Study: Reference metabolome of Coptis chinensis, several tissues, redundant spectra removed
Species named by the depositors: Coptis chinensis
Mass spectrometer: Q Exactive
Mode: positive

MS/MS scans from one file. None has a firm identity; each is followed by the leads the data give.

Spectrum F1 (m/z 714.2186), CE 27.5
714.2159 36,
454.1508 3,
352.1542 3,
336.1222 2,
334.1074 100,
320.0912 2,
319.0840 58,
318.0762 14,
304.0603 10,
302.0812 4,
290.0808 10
Formula candidates: C38H36NO13+ (score 0.55, explains 100%). If C38H36NO13+: peaks explained: 334.1074 C20H16NO4+, 318.0762 C19H12NO4+, 304.0603 C18H10NO4+, 290.0808 C18H12NO3+.

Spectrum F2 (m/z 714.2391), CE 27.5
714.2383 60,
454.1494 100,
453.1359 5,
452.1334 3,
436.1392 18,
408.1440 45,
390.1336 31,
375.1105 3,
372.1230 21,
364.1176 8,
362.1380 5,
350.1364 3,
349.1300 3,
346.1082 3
Mass differences fit C12H20O10 to 390.1336. Formula candidates: C35H40NO15+ (score 0.54, explains 96%). If C35H40NO15+: peaks explained: 454.1494 C24H24NO8+, 436.1392 C24H22NO7+, 408.1440 C23H22NO6+, 390.1336 C23H20NO5+, 372.1230 C23H18NO4+, 364.1176 C21H18NO5+, 362.1380 C22H20NO4+.

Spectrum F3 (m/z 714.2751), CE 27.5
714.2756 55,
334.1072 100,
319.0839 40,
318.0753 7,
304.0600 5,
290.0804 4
Formula candidates: C36H44NO14+ (score 0.48, explains 100%).

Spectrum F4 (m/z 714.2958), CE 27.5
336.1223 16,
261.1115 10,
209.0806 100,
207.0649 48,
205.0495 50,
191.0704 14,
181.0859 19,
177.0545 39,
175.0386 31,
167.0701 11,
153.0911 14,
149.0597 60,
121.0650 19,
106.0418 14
Best ion formula, uncertain: C33H48NO16+. Estimated probability 0.63.
Annotated peaks: 336.1223 C20H18NO4+ | 261.1115 C15H17O4+ | 209.0806 C11H13O4+ | 207.0649 C11H11O4+ | 205.0495 C11H9O4+ | 191.0704 C11H11O3+ | 181.0859 C10H13O3+ | 177.0545 C10H9O3+ | 175.0386 C10H7O3+ | 167.0701 C9H11O3+ | 153.0911 C9H13O2+ | 149.0597 C9H9O2+ | 121.0650 C8H9O+ | 106.0418 C7H6O+•

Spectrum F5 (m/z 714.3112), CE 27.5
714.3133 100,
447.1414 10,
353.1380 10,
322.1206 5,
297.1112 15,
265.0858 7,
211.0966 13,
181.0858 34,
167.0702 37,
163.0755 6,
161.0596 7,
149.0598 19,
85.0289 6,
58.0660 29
By mass alone: 85.0289 C4H5O2+.

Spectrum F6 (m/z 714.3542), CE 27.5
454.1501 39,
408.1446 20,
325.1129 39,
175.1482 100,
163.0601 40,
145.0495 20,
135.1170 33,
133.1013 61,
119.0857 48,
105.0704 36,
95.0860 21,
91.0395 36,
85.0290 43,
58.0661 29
Best ion formula, uncertain: C31H56NO17+. Estimated probability 0.62.
Annotated peaks: 325.1129 C12H21O10+ | 175.1482 C13H19+ | 163.0601 C6H11O5+ | 145.0495 C6H9O4+ | 135.1170 C10H15+ | 133.1013 C10H13+ | 119.0857 C9H11+ | 105.0704 C8H9+ | 95.0860 C7H11+ | 91.0395 C3H7O3+ | 85.0290 C4H5O2+

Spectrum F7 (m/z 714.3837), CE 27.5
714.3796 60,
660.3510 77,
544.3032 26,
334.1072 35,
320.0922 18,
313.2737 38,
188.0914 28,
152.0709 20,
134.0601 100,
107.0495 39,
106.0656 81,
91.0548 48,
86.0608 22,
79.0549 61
Mass differences fit 3 H2O to 660.3510. Formula candidates: C39H56NO11+ (score 0.60, explains 94%). If right, neutral C39H55NO11, [M+H]+. If C39H56NO11+: peaks explained: 334.1072 C20H16NO4+, 320.0922 C19H14NO4+, 313.2737 C19H37O3+, 188.0914 C8H14NO4+, 152.0709 C8H10NO2+, 134.0601 C8H8NO+, 107.0495 C7H7O+, 106.0656 C7H8N+, 91.0548 C7H7+, 86.0608 C4H8NO+, 79.0549 C6H7+.

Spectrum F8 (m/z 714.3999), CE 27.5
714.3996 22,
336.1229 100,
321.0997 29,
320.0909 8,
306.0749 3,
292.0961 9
Formula candidates: C43H56NO8+ (score 0.32, explains 95%).
